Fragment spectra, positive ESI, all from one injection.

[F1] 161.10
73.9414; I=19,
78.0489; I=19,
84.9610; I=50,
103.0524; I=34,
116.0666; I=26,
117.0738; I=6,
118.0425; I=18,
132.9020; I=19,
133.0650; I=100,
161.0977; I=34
Likely inorganic or metal-containing ion. A better scan would help confirm this. Retention time: 4.9 min.

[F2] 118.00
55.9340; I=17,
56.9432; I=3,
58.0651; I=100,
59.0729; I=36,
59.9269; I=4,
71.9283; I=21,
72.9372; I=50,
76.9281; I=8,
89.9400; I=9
Likely inorganic or metal-containing ion. Retention time: 4.9 min.

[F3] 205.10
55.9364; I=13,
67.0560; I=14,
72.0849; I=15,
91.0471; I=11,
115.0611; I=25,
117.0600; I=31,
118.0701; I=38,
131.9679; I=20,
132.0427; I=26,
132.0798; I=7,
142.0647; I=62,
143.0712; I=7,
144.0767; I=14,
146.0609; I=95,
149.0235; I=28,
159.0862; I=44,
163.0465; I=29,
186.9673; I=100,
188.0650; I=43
Not annotated. Retention time: 4.9 min.

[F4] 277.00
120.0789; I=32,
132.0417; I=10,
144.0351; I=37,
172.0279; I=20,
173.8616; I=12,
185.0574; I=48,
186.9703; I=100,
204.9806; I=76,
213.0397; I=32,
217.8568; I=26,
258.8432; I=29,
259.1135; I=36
Likely inorganic or metal-containing ion. A better scan would help confirm this. Retention time: 4.9 min.

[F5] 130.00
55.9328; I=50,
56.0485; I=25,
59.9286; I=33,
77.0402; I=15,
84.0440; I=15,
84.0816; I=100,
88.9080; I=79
Likely inorganic or metal-containing ion. A better scan would help confirm this. Retention time: 4.9 min.

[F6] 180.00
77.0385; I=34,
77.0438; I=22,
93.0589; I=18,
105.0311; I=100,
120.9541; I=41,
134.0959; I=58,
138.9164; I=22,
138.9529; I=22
Likely inorganic or metal-containing ion. A better scan would help confirm this. The spectrum may be mixed. Retention time: 4.9 min.

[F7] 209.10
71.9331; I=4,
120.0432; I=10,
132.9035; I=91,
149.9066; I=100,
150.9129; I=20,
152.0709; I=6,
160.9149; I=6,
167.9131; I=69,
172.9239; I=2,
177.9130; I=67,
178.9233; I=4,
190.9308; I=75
Likely inorganic or metal-containing ion. Retention time: 4.9 min.

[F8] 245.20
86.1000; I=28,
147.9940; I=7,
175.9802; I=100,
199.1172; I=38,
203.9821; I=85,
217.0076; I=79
Likely inorganic or metal-containing ion. A better scan would help confirm this. Retention time: 4.9 min.

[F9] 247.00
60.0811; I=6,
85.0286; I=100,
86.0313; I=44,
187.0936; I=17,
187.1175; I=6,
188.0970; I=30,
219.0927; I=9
Likely inorganic or metal-containing ion. A better scan would help confirm this. Retention time: 4.9 min.

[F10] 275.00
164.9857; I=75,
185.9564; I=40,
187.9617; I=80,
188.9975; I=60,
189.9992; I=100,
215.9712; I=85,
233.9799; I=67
Likely inorganic or metal-containing ion. A better scan would help confirm this. Retention time: 4.9 min.

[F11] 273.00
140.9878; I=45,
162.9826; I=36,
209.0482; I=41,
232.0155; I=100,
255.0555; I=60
Likely inorganic or metal-containing ion. A better scan would help confirm this. Retention time: 4.9 min.

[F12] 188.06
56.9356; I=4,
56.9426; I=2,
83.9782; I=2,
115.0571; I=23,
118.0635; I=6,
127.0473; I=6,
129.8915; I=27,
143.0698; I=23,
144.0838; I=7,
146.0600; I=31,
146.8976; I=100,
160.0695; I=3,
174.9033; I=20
Likely inorganic or metal-containing ion. A better scan would help confirm this. Retention time: 4.9 min.

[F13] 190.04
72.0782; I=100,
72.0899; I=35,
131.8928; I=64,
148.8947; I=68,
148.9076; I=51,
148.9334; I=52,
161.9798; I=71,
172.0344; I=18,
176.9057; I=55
Likely inorganic or metal-containing ion. A better scan would help confirm this. Retention time: 4.9 min.

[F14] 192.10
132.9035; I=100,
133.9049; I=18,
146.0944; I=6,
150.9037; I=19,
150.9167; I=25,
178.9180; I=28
Likely inorganic or metal-containing ion. Retention time: 4.9 min.

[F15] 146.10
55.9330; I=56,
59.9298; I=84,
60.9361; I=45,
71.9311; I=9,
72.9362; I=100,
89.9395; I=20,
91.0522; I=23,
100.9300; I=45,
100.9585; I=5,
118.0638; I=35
Likely inorganic or metal-containing ion. Retention time: 4.9 min.

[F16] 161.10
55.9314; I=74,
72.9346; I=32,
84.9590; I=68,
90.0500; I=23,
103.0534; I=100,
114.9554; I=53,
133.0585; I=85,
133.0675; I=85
Likely inorganic or metal-containing ion. A better scan would help confirm this. Retention time: 4.9 min.

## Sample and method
Organism or sample type: Mus musculus
Mass spectrometer: ABI Sciex 5600 TripleTOF
Study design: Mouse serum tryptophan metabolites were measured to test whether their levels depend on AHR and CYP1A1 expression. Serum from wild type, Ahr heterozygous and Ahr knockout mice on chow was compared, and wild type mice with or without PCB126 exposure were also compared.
Treatment: none (chow diet)
Genotype: Ahr knockout (Ahr-/-)
Material: serum
Run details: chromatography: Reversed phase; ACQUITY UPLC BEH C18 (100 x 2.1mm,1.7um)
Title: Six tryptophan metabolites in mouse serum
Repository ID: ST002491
